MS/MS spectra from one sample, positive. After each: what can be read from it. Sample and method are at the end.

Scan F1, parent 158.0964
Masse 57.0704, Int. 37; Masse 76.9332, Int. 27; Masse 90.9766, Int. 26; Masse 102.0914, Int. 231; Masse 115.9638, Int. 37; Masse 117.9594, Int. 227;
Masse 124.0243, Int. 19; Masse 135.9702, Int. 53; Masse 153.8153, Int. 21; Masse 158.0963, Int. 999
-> Likely inorganic or metal-containing ion. A better scan would help confirm this. (p = 0.78). Retention 9.3 min.

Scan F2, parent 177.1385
Masse 52.0721, Int. 10; Masse 88.0215, Int. 13; Masse 119.0485, Int. 19; Masse 134.0963, Int. 219 = C9H12N+ loss of C2H5N; Masse 135.1030, Int. 11; Masse 135.9268, Int. 21;
Masse 136.0211, Int. 11; Masse 136.9889, Int. 11; Masse 153.9361, Int. 66; Masse 160.1104, Int. 15; Masse 177.1378, Int. 999 = C11H17N2+ (precursor)
-> Tentative composition C11H17N2+. (p = 0.62). Retention 9.3 min.
Possible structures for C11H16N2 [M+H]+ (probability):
  1-(3-Methylphenyl)piperazine, Cc1cccc(N2CCNCC2)c1 0.10
  none of these 0.90

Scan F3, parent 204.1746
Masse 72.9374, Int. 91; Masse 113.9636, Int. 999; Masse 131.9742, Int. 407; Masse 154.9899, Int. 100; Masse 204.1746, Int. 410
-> Tentative composition C14H22N+. May be an in-source fragment. Some main peaks are unassigned, so the spectrum may be mixed. Retention 9.3 min.

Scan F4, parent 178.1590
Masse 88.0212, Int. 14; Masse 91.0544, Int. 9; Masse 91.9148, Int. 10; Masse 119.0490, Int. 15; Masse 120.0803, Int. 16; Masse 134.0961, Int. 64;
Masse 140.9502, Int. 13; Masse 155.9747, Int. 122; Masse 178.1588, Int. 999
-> The ion is C12H20N+. Retention 9.3 min.

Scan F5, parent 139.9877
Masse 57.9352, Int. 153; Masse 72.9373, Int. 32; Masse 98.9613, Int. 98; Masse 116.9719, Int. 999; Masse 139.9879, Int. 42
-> Likely inorganic or metal-containing ion. (p = 0.80). Retention 9.4 min.

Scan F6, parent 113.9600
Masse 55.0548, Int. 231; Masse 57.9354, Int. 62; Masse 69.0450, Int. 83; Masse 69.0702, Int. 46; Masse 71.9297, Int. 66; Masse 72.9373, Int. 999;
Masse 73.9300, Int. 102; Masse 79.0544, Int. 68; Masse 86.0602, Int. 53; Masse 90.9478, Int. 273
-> Likely inorganic or metal-containing ion. (p = 0.80). Retention 9.4 min.

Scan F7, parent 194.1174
Masse 58.0656, Int. 190 = C3H8N+; Masse 70.9582, Int. 46; Masse 71.9296, Int. 34; Masse 74.9247, Int. 20; Masse 76.0279, Int. 21; Masse 111.9846, Int. 44;
Masse 128.9087, Int. 23; Masse 130.9664, Int. 211; Masse 135.0441, Int. 568 = C8H7O2+ loss of C3H9N; Masse 148.9772, Int. 329; Masse 194.1174, Int. 999 = C11H16NO2+ (precursor)
-> C11H16NO2+; most likely C11H16NO2 as [M]+. No structure assigned. (p = 0.74). Retention 9.4 min.
Possible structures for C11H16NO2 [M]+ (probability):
  (3-carboxyphenyl)methyl-trimethylazanium, C[N+](C)(C)Cc1cccc(C(=O)O)c1 0.42
  (4-carboxyphenyl)methyl-trimethylazanium, C[N+](C)(C)Cc1ccc(C(=O)O)cc1 0.18
  none of these 0.40

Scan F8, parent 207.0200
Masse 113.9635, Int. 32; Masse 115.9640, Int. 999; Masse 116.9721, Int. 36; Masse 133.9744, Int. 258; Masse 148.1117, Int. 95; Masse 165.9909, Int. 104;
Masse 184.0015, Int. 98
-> Likely inorganic or metal-containing ion. A better scan would help confirm this. (p = 0.78). Retention 9.4 min.

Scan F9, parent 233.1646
Masse 50.0028, Int. 54 = C3N+; Masse 56.0765, Int. 47; Masse 104.0082, Int. 80; Masse 122.0691, Int. 63; Masse 148.1122, Int. 97 = C10H14N+ loss of C4H7NO; Masse 174.1281, Int. 314 = C12H16N+ loss of C2H5NO;
Masse 233.1655, Int. 999 = C14H21N2O+ (precursor)
-> Tentative composition C14H21N2O+. (p = 0.66). Retention 9.4 min.

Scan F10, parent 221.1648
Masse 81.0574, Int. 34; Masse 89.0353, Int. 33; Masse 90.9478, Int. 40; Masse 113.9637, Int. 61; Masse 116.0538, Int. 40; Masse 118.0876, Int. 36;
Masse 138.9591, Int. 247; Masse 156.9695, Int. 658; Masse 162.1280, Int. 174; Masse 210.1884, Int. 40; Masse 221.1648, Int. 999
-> Likely inorganic or metal-containing ion. (p = 0.80). Retention 9.4 min.

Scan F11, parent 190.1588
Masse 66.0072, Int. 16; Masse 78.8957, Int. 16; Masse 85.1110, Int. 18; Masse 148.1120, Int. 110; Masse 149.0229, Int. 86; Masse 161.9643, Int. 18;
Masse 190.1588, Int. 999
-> Tentative composition C13H20N+. Retention 9.4 min.

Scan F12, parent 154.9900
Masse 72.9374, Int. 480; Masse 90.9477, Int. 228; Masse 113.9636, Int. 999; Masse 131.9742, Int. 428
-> Likely inorganic or metal-containing ion. (p = 0.80). Retention 9.5 min.

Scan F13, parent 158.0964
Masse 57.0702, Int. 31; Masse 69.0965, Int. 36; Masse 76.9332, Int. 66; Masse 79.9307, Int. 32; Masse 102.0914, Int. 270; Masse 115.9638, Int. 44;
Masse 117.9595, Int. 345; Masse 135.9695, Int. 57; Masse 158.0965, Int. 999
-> Likely inorganic or metal-containing ion. A better scan would help confirm this. (p = 0.78). Retention 9.5 min.

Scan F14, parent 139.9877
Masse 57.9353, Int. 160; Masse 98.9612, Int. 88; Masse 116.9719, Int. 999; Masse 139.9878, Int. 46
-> Likely inorganic or metal-containing ion. (p = 0.80). Retention 9.5 min.

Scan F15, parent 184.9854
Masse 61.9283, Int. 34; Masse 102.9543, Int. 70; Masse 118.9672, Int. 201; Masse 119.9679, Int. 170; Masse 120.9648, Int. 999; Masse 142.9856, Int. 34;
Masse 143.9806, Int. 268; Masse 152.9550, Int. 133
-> Likely inorganic or metal-containing ion. (p = 0.80). Retention 9.5 min.

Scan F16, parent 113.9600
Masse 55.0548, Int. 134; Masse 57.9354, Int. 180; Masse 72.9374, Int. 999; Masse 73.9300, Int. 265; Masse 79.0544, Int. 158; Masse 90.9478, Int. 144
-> Likely inorganic or metal-containing ion. (p = 0.80). Retention 9.6 min.

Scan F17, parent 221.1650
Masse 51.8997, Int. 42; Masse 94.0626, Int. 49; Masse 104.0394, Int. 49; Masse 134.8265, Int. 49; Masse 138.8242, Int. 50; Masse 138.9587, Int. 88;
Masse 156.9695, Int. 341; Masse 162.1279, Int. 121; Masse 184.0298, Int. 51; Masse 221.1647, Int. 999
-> Tentative composition C13H21N2O+. A better scan would help confirm this. Retention 9.6 min.

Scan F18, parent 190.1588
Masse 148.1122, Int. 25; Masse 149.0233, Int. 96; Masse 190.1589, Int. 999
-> The ion is C13H20N+. A better scan would help confirm this. Retention 9.6 min.

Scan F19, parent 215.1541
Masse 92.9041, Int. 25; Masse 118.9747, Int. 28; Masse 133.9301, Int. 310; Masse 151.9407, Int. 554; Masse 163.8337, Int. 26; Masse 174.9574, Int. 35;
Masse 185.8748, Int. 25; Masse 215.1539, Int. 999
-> Likely inorganic or metal-containing ion. (p = 0.80). Retention 9.6 min.

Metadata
Species: Rattus norvegicus
Acquired on: Q Exactive
Extract: 50% MeOH
Material: cecum
Setting: site NY
Method: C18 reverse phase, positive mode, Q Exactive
Study: CMI - SEED - Cecum Metabolomics
